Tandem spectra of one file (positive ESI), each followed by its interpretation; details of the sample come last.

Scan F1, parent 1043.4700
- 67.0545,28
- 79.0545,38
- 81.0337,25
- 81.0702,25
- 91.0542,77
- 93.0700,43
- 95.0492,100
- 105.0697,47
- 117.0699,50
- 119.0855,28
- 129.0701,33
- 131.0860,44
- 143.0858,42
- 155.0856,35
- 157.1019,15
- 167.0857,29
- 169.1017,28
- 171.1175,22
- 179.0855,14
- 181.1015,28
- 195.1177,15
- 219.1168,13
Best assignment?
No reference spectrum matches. No formula scored well. Fragments with one fitting formula: 171.1175 C13H15+, 169.1017 C13H13+, 157.1019 C12H13+, 155.0856 C12H11+, 143.0858 C11H11+, 131.0860 C10H11+, 129.0701 C10H9+, 119.0855 C9H11+, 117.0699 C9H9+, 105.0697 C8H9+, 95.0492 C6H7O+, 93.0700 C7H9+, 91.0542 C7H7+, 81.0702 C6H9+, 81.0337 C5H5O+, 79.0545 C6H7+, 67.0545 C5H7+. Often a marker: 91.0542 (benzyl or tropylium); isomers are possible. Retention time: 359 s.

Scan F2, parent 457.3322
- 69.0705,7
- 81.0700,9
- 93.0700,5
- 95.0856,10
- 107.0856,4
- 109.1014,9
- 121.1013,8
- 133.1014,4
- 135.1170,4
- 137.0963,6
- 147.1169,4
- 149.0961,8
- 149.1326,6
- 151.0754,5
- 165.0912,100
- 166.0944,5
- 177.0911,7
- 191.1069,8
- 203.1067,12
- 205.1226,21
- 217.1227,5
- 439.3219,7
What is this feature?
[M+H]+ of C29H44O4; a weak lead is CC(=CCCC(C)=CCCC1(C)CCc2c(C)c(O)c(C)c(C)c2O1)CCC=C(CO)CO or something close to it. Class: Prenol lipids. Retention time: 379 s.
Peak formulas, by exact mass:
m/z 439.3219 C29H43O3+
m/z 217.1227 C14H17O2+
m/z 205.1226 C13H17O2+
m/z 203.1067 C13H15O2+
m/z 191.1069 C12H15O2+
m/z 177.0911 C11H13O2+
m/z 165.0912 C10H13O2+
m/z 151.0754 C9H11O2+
m/z 149.1326 C11H17+
m/z 149.0961 C10H13O+
m/z 137.0963 C9H13O+
m/z 135.1170 C10H15+
m/z 121.1013 C9H13+
m/z 109.1014 C8H13+
m/z 107.0856 C8H11+
m/z 95.0856 C7H11+
m/z 93.0700 C7H9+
m/z 81.0700 C6H9+
m/z 69.0705 C5H9+
Possible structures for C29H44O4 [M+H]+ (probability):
CC(=CCCC(C)=CCCC1(C)CCc2c(C)c(O)c(C)c(C)c2O1)CCC=C(CO)CO, p=0.15
CC(=CCCC1(C)CCc2c(C)c(O)c(C)c(C)c2O1)CCC=C(C)CCCC(C)C(=O)O (in silico), p=0.05
none of these, p=0.80

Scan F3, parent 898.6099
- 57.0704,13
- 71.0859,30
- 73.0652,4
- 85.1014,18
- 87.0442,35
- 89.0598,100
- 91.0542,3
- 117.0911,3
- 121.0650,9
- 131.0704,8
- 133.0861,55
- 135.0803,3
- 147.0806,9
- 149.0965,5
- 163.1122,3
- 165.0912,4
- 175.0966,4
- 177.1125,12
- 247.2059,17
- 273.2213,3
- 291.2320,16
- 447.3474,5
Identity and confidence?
[M+NH4]+ of C45H84O16; a weak lead is CCCCCCCCCc1ccc(OCCOCCOCCOCCOCCOCCOCCOCCOCCOCCOCCOCCOCCOCCOCCO)cc1 or something close to it. Retention time: 405 s.
Peak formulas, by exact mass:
m/z 447.3474 C28H47O4+
m/z 291.2320 C19H31O2+
m/z 247.2059 C17H27O+
m/z 177.1125 C8H17O4+
m/z 175.0966 C8H15O4+
m/z 165.0912 C10H13O2+
m/z 149.0965 C10H13O+
m/z 147.0806 C10H11O+
m/z 133.0861 C6H13O3+
m/z 131.0704 C6H11O3+
m/z 121.0650 C8H9O+
m/z 89.0598 C4H9O2+
m/z 87.0442 C4H7O2+
m/z 85.1014 C6H13+
m/z 71.0859 C5H11+
m/z 57.0704 C4H9+
Possible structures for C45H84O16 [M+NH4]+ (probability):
CCCCCCCCCc1ccc(OCCOCCOCCOCCOCCOCCOCCOCCOCCOCCOCCOCCOCCOCCOCCO)cc1, p=0.39
CCC(C)CCC(CC)c1ccc(OCCOCCOCCOCCOCCOCCOCCOCCOCCOCCOCCOCCOCCOCCOCCO)cc1, p=0.04
none of these, p=0.57

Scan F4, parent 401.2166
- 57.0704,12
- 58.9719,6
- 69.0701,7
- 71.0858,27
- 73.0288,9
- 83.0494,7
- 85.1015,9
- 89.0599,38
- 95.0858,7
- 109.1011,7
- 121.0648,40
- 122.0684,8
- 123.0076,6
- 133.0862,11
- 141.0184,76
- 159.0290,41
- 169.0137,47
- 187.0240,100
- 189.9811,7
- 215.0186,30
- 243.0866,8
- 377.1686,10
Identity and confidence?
Ion C20H33O8+, likely [M+H]+ of C20H32O8; structure open. Retention time: 409 s.
Peak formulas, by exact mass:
m/z 243.0866 C11H15O6+
m/z 215.0186 C8H7O7+
m/z 187.0240 C7H7O6+
m/z 169.0137 C7H5O5+
m/z 159.0290 C6H7O5+
m/z 141.0184 C6H5O4+
m/z 133.0862 C6H13O3+
m/z 121.0648 C8H9O+
m/z 109.1011 C8H13+
m/z 95.0858 C7H11+
m/z 89.0599 C4H9O2+
m/z 85.1015 C6H13+
m/z 83.0494 C5H7O+
m/z 73.0288 C3H5O2+
m/z 71.0858 C5H11+
m/z 69.0701 C5H9+
m/z 57.0704 C4H9+
Possible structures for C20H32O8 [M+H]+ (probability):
CC(C)(C)OC(=O)CC1(C(=O)OC(C)(C)C)OC(=O)CC1C(=O)OC(C)(C)C, p=0.06
CCCCOC(=O)CC(C(=O)OCCCC)=C(CC(=O)O)C(=O)OCCCC (in silico), p=0.05
none of these, p=0.89

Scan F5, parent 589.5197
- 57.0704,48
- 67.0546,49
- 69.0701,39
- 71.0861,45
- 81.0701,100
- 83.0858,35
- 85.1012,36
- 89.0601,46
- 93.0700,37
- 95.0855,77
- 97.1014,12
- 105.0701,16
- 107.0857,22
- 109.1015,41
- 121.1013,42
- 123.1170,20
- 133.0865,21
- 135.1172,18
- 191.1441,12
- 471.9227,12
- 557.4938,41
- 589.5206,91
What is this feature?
Ion C38H69O4+, likely [M+H-H2O]+ of C38H70O5; structure open. Retention time: 461 s.
Peak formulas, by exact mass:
m/z 589.5206 C38H69O4+ (precursor)
m/z 557.4938 C37H65O3+
m/z 191.1441 C13H19O+
m/z 135.1172 C10H15+
m/z 123.1170 C9H15+
m/z 121.1013 C9H13+
m/z 109.1015 C8H13+
m/z 107.0857 C8H11+
m/z 105.0701 C8H9+
m/z 97.1014 C7H13+
m/z 95.0855 C7H11+
m/z 93.0700 C7H9+
m/z 85.1012 C6H13+
m/z 83.0858 C6H11+
m/z 81.0701 C6H9+
m/z 71.0861 C5H11+
m/z 69.0701 C5H9+
m/z 67.0546 C5H7+
m/z 57.0704 C4H9+

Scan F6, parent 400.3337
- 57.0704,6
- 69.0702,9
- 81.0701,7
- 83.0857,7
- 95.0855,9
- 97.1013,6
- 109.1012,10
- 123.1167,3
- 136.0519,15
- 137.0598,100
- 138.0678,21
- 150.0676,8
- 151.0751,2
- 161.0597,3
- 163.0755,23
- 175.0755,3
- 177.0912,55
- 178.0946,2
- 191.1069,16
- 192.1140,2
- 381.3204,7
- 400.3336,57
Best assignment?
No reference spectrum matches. Formula candidates: C23H47NO2P+ 0.49. Fragments with one fitting formula: 109.1012 C8H13+, 97.1013 C7H13+, 95.0855 C7H11+, 83.0857 C6H11+, 81.0701 C6H9+, 69.0702 C5H9+, 57.0704 C4H9+. Retention time: 494 s.

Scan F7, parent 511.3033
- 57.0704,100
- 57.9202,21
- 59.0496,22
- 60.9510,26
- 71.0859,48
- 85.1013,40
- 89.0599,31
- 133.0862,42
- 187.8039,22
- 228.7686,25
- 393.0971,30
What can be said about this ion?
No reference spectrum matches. Formula candidates: C24H48O9P+ 0.38. Fragments with one fitting formula: 133.0862 C6H13O3+, 89.0599 C4H9O2+, 85.1013 C6H13+, 71.0859 C5H11+, 59.0496 C3H7O+, 57.0704 C4H9+. Often a marker: 133.0862 (polyethylene glycol unit), 89.0599 (polyethylene glycol unit); isomers are possible. Retention time: 509 s.

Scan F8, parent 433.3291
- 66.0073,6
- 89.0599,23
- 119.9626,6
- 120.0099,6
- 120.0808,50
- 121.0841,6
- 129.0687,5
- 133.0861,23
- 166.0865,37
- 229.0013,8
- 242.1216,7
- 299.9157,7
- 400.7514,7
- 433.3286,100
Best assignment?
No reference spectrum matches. No formula scored well. Fragments with one fitting formula: 133.0861 C6H13O3+, 120.0808 C8H10N+, 89.0599 C4H9O2+. Often a marker: 133.0861 (polyethylene glycol unit), 120.0808 (phenylalanine immonium), 89.0599 (polyethylene glycol unit); isomers are possible. Retention time: 525 s.

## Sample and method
Sample origin: Homo sapiens
Acquired on: Q Exactive
Method: C18 RP-UHPLC Q Exactive positive
Material: feces
Extract: 50% methanol
Swab type: S2
Data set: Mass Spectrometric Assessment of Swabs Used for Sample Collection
Keywords: Swab, metabolomics, GNPS, feces
Repository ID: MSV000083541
